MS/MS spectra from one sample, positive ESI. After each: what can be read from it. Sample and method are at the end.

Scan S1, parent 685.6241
	(105.070,100) (C8H9+)
	(386.341,73) (C26H44NO+)
	(384.327,48) (C26H42NO+)
	(131.086,13) (C10H11+)
	(403.370,11) (C26H47N2O+)
	(401.353,10) (C26H45N2O+)
	(242.253,7)
	(185.774,7)
	(66.011,5)
Annotation: C44H81N2O3+; most likely C44H80N2O3 as [M+H]+. No structure assigned. Retention time: 10.2 min.
Possible structures for C44H80N2O3 [M+H]+ (probability): CCCCCCCCCCCCCCCCCC(=O)NCc1cccc(CNC(=O)CCCCCCCCCCC(O)CCCCCC)c1, p=0.30; not listed, p=0.70

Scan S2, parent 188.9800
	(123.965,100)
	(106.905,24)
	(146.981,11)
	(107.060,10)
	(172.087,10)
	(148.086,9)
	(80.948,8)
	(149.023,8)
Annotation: Likely inorganic or metal-containing ion. Retention time: 9.0 min.

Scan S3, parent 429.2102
	(429.210,100) (C20H38NaO4S2+ (precursor))
	(317.085,48) (C12H22NaO4S2+)
	(204.960,7) (C4H6NaO4S2+)
	(318.088,3)
Annotation: C20H38NaO4S2+; most likely C20H38O4S2 as [M+Na]+. No structure assigned. Retention time: 8.9 min.
Possible structures for C20H38O4S2 [M+Na]+ (probability): CCCCC(CC)COC(=O)CSSCC(=O)OCC(CC)CCCC, p=0.25; CCCCC(CC)COC(=O)C(S)C(S)C(=O)OCC(CC)CCCC (in silico), p=0.04; not listed, p=0.71

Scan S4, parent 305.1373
	(193.013,100) (C9H5O5+)
	(87.977,12)
	(195.970,11)
	(152.965,6)
	(124.877,6)
	(227.213,5)
	(92.965,5)
	(70.905,5)
	(138.148,5)
Annotation: Best ion formula, uncertain: C17H21O5+. A better scan would help confirm this. Retention time: 10.2 min.

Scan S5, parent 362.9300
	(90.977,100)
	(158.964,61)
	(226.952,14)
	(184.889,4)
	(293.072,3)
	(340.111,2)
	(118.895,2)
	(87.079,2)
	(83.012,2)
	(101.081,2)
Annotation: Probably not a sample metabolite as such: salt cluster ion, C2H9O10SNa6+. Retention time: 9.3 min.

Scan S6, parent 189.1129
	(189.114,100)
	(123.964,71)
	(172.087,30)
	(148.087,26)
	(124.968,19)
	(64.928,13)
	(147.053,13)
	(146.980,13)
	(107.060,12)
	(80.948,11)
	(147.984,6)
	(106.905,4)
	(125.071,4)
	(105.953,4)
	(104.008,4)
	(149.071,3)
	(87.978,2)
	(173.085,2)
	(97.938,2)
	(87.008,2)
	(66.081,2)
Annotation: Ion formula C10H13N4+; adduct and structure open. A better scan would help confirm this. Retention time: 11.8 min.

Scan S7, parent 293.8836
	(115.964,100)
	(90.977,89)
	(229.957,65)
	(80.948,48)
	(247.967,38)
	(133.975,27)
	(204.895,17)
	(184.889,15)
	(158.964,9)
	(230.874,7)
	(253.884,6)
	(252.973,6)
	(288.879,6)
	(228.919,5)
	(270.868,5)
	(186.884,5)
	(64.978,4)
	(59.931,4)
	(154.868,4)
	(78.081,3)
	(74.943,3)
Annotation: Likely inorganic or metal-containing ion. Retention time: 11.9 min.

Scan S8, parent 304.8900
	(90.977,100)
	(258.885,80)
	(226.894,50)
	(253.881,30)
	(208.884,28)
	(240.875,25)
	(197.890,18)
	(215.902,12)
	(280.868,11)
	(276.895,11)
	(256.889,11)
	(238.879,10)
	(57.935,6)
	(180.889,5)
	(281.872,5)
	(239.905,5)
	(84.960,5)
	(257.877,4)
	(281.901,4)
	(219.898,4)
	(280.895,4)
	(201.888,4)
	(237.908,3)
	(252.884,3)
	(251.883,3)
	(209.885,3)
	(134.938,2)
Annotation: Likely inorganic or metal-containing ion. Retention time: 11.9 min.

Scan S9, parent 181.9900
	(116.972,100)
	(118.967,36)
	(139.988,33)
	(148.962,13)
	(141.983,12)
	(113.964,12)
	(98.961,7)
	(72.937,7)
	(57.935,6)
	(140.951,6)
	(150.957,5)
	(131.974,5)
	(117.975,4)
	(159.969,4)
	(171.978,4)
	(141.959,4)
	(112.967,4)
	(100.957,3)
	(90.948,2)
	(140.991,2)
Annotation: Likely inorganic or metal-containing ion. Retention time: 11.9 min.

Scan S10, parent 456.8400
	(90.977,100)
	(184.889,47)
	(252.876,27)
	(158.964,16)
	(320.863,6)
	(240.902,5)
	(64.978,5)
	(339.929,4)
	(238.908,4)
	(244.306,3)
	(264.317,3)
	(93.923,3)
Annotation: Likely inorganic or metal-containing ion. Retention time: 11.8 min.

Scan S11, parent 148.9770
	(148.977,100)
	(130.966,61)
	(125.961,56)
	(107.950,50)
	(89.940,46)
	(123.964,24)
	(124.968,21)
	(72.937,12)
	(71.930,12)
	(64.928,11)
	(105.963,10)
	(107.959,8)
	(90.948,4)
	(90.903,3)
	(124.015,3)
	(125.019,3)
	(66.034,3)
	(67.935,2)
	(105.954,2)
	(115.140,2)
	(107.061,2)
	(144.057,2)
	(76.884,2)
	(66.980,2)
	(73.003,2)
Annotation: Likely inorganic or metal-containing ion. Retention time: 12.0 min.

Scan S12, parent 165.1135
	(165.114,100) (C8H13N4+ (precursor))
	(124.087,98) (C6H10N3+ (loss of C2H3N))
	(148.087,87) (C8H10N3+ (loss of NH3))
	(107.060,73) (C6H7N2+ (loss of C2H6N2))
	(115.964,65)
	(83.060,58) (C4H7N2+ (loss of C4H6N2))
	(133.975,24)
	(142.968,23)
	(125.071,11)
	(116.972,11)
	(125.083,10) (C5H9N4+ (loss of C3H4))
	(82.945,5)
Annotation: Best ion formula, uncertain: C8H13N4+. Retention time: 9.0 min.

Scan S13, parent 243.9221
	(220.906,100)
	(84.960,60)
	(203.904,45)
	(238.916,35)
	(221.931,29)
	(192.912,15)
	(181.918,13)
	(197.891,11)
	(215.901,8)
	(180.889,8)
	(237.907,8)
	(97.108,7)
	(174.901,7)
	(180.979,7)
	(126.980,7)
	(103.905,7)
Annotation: Likely inorganic or metal-containing ion. Retention time: 12.0 min.

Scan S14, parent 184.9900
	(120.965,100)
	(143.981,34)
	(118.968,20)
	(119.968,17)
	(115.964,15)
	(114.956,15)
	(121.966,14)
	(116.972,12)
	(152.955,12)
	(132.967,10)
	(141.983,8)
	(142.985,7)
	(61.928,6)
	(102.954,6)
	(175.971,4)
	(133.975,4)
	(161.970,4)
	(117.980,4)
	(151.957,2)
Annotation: Likely inorganic or metal-containing ion. Retention time: 8.1 min.

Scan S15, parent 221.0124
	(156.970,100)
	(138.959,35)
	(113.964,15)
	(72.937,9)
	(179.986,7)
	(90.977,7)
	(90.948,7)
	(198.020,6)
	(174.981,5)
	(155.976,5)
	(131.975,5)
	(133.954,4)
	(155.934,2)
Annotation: Likely inorganic or metal-containing ion. Retention time: 11.9 min.

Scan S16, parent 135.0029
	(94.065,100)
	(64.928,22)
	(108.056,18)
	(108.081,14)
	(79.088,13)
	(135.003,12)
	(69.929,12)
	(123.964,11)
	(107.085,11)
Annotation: Unknown. Retention time: 11.7 min.

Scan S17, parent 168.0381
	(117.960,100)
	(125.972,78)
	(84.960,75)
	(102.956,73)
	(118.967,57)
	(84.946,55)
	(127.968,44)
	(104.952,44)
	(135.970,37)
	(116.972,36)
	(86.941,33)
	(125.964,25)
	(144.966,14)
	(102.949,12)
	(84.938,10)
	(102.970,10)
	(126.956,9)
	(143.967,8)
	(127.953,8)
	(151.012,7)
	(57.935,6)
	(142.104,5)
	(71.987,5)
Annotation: Likely inorganic or metal-containing ion. Retention time: 8.0 min.

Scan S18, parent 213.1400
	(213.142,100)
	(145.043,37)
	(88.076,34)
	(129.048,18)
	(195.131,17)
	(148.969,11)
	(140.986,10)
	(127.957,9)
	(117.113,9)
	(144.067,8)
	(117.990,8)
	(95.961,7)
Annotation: No annotation. Retention time: 8.7 min.

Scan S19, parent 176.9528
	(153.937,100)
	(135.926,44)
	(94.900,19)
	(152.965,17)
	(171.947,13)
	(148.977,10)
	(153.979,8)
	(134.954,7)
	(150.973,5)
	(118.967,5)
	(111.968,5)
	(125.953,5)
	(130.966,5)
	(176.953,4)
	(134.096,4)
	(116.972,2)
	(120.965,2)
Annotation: Likely inorganic or metal-containing ion. Retention time: 11.9 min.

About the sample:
Mass spectrometer: Q Exactive
Preparation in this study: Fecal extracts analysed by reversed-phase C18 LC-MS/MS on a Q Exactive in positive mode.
Run type: standard
Project: ONR Primary - Rat - fecal
